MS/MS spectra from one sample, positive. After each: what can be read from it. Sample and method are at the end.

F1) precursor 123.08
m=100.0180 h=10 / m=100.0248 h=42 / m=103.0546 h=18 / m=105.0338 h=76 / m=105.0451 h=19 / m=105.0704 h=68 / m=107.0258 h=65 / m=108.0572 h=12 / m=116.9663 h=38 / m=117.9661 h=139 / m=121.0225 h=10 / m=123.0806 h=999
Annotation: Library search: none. No confident formula. Fragments with one fitting formula: 105.0704 C8H9+. tR 47 s.

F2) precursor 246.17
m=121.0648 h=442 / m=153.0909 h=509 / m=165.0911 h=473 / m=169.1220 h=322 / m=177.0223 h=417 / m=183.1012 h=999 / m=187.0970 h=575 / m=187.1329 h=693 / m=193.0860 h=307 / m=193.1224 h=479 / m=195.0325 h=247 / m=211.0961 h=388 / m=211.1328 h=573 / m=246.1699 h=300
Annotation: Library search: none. No confident formula. tR 47 s.

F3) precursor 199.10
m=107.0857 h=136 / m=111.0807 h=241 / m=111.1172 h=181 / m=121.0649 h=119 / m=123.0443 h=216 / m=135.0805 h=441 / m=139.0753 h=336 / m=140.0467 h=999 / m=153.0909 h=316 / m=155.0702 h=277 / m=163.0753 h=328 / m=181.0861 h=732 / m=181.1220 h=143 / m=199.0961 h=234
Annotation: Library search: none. No confident formula. Fragments with one fitting formula: 111.1172 C8H15+, 107.0857 C8H11+. tR 47 s.

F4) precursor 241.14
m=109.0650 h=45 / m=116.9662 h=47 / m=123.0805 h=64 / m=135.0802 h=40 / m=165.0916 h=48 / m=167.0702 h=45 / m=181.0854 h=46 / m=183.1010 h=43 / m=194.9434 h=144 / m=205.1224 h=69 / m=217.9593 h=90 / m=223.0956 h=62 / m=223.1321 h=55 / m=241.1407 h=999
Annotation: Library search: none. No confident formula. tR 47 s.

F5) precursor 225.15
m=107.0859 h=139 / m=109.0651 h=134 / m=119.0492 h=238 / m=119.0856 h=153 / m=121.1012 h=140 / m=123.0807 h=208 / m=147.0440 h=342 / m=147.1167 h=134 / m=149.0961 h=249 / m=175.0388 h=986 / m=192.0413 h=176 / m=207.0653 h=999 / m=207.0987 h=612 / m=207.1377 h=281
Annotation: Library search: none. No confident formula. Fragments with one fitting formula: 149.0961 C10H13O+, 147.1167 C11H15+, 123.0807 C8H11O+, 119.0856 C9H11+, 109.0651 C7H9O+, 107.0859 C8H11+. tR 48 s.

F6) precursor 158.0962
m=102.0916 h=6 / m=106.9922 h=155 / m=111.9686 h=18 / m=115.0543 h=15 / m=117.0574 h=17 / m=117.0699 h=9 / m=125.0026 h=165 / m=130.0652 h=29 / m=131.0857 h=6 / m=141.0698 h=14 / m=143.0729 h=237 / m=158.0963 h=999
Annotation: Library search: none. No confident formula. Fragments with one fitting formula: 141.0698 C11H9+, 130.0652 C9H8N+, 115.0543 C9H7+. tR 48 s.

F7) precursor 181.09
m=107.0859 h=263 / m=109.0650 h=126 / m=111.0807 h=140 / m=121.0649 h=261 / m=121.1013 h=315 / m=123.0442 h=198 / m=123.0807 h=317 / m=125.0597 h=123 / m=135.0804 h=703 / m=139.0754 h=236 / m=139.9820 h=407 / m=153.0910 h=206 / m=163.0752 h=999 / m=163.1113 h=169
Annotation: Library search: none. No confident formula. tR 48 s.

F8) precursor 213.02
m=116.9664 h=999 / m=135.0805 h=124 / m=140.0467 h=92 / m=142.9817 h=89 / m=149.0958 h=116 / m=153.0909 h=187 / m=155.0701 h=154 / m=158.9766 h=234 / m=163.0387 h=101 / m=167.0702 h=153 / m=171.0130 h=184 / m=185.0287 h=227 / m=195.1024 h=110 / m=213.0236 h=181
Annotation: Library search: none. No confident formula. tR 49 s.

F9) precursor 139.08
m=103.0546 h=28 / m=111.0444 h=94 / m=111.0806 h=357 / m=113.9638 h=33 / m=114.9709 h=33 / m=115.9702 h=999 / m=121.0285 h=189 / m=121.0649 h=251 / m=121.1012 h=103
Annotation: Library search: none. No confident formula. tR 49 s.

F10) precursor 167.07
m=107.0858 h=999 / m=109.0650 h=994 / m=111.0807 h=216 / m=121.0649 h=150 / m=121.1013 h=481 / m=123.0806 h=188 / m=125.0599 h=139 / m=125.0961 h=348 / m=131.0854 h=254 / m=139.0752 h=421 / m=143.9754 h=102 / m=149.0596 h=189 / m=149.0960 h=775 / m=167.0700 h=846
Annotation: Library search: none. No confident formula. Fragments with one fitting formula: 125.0599 C7H9O2+, 123.0806 C8H11O+, 121.0649 C8H9O+, 111.0807 C7H11O+, 109.0650 C7H9O+, 107.0858 C8H11+. tR 50 s.

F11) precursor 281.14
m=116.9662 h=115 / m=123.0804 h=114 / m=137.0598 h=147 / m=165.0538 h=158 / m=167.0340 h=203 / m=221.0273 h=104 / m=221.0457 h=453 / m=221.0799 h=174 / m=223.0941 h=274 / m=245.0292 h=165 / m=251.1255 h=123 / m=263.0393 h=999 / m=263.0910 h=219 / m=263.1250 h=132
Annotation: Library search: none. No confident formula. Fragments with one fitting formula: 123.0804 C8H11O+. tR 50 s.

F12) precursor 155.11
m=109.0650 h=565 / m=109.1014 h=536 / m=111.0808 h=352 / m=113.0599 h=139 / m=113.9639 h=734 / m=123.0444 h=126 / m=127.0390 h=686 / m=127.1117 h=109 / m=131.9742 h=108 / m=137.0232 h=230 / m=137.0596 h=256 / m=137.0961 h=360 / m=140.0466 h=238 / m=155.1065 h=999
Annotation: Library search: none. No confident formula. tR 50 s.

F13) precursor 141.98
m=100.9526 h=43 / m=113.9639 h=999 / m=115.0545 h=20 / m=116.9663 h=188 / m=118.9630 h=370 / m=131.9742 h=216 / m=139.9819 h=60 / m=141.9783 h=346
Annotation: Likely inorganic or metal-containing ion. (p = 0.80). tR 50 s.

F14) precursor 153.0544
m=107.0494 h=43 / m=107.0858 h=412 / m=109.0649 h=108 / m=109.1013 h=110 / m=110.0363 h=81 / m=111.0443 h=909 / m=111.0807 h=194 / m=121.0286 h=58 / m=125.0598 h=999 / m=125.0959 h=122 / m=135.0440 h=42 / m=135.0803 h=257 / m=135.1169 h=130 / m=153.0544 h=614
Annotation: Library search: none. No confident formula. Fragments with one fitting formula: 125.0598 C7H9O2+, 111.0443 C6H7O2+, 109.0649 C7H9O+. tR 51 s.

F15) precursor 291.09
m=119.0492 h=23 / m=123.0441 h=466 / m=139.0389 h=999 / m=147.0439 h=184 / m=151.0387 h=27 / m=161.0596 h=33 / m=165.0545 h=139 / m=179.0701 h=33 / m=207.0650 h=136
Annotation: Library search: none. No confident formula. Fragments with one fitting formula: 139.0389 C7H7O3+, 123.0441 C7H7O2+. tR 51 s.

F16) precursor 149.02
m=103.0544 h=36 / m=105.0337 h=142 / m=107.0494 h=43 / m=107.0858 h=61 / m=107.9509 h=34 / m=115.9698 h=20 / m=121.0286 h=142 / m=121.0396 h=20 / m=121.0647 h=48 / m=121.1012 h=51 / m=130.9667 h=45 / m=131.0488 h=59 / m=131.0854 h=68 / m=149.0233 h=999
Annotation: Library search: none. No confident formula. tR 51 s.

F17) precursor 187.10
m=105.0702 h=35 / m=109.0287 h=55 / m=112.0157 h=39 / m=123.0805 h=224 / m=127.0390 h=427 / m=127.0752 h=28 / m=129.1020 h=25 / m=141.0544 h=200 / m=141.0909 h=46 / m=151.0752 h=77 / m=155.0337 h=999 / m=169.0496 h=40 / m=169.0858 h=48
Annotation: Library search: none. No confident formula. tR 52 s.

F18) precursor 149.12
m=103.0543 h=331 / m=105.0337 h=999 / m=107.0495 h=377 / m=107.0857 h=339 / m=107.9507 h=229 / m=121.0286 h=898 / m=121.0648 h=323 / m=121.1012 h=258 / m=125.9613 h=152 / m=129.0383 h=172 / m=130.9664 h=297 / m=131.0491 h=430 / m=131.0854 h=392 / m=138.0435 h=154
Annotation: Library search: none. No confident formula. Fragments with one fitting formula: 107.0857 C8H11+. tR 53 s.

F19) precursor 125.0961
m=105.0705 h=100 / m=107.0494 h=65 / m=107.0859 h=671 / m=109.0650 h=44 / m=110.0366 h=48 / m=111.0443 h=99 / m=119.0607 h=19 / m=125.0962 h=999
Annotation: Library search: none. No confident formula. Fragments with one fitting formula: 109.0650 C7H9O+, 107.0859 C8H11+. tR 54 s.

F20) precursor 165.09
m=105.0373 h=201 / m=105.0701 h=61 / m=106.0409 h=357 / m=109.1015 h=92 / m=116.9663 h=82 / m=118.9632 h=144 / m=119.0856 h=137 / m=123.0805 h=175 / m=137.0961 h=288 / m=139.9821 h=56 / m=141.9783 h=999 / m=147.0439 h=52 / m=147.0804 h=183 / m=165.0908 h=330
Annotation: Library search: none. No confident formula. Fragments with one fitting formula: 137.0961 C9H13O+, 123.0805 C8H11O+, 119.0856 C9H11+, 109.1015 C8H13+, 105.0701 C8H9+. tR 54 s.

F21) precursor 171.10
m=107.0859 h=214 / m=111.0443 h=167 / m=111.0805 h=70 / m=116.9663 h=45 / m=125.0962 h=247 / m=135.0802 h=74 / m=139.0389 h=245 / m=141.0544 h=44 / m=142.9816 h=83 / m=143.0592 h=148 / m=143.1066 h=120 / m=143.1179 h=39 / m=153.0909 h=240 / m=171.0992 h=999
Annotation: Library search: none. No confident formula. Fragments with one fitting formula: 143.1066 C8H15O2+, 141.0544 C7H9O3+, 125.0962 C8H13O+, 111.0805 C7H11O+, 111.0443 C6H7O2+, 107.0859 C8H11+. tR 56 s.

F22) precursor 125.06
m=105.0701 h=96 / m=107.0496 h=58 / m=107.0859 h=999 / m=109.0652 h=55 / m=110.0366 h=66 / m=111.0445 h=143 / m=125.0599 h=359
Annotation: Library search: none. No confident formula. Fragments with one fitting formula: 111.0445 C6H7O2+, 109.0652 C7H9O+, 107.0496 C7H7O+. tR 56 s.

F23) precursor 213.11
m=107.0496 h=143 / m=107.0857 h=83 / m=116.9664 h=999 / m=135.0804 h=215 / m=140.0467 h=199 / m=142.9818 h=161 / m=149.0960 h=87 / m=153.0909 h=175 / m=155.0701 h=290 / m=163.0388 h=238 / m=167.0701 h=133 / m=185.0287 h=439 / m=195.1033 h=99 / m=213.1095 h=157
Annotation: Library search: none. No confident formula. Fragments with one fitting formula: 155.0701 C8H11O3+. tR 57 s.

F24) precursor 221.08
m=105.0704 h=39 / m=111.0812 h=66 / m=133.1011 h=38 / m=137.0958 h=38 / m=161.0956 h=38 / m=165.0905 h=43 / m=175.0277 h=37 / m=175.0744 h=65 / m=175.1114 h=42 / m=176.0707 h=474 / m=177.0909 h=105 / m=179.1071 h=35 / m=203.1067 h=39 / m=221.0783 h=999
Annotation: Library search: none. No confident formula. Fragments with one fitting formula: 133.1011 C10H13+, 105.0704 C8H9+. tR 57 s.

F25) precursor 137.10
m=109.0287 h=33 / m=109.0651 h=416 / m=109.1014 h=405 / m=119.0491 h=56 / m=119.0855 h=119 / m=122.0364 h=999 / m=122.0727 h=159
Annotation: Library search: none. No confident formula. tR 58 s.

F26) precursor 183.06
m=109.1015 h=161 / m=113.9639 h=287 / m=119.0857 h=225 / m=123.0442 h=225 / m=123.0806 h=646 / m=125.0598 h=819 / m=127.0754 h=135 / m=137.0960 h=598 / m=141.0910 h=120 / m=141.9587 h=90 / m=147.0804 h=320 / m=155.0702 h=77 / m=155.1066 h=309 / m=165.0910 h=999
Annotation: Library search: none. No confident formula. Fragments with one fitting formula: 123.0806 C8H11O+. tR 58 s.

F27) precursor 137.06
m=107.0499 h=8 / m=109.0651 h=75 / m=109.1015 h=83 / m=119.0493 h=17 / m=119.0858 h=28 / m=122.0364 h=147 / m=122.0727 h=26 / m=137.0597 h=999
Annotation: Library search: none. No confident formula. Fragments with one fitting formula: 109.0651 C7H9O+. tR 58 s.

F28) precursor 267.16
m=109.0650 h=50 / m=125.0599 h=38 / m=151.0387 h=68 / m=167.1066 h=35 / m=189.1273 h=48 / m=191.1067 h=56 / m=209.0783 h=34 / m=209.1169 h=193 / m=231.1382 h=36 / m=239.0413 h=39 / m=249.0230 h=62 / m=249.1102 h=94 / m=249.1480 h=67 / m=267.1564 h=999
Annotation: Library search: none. No confident formula. Fragments with one fitting formula: 125.0599 C7H9O2+, 109.0650 C7H9O+. tR 58 s.

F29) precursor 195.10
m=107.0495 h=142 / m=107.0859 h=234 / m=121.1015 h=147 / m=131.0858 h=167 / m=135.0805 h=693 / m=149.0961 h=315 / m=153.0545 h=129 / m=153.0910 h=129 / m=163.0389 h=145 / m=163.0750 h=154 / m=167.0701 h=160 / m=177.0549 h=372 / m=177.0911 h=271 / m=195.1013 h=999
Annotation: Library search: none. No confident formula. Fragments with one fitting formula: 153.0545 C8H9O3+, 149.0961 C10H13O+, 135.0805 C9H11O+, 131.0858 C10H11+, 107.0859 C8H11+, 107.0495 C7H7O+. tR 58 s.

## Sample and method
The study covers: Homo sapiens, Felis catus
MS platform: qExactive
Study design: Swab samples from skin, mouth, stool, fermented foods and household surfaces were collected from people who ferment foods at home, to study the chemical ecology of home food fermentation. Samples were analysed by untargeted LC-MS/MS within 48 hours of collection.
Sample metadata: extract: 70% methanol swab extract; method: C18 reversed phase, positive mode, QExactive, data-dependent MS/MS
Study: Fermentation Festival Samples GNPS
Repository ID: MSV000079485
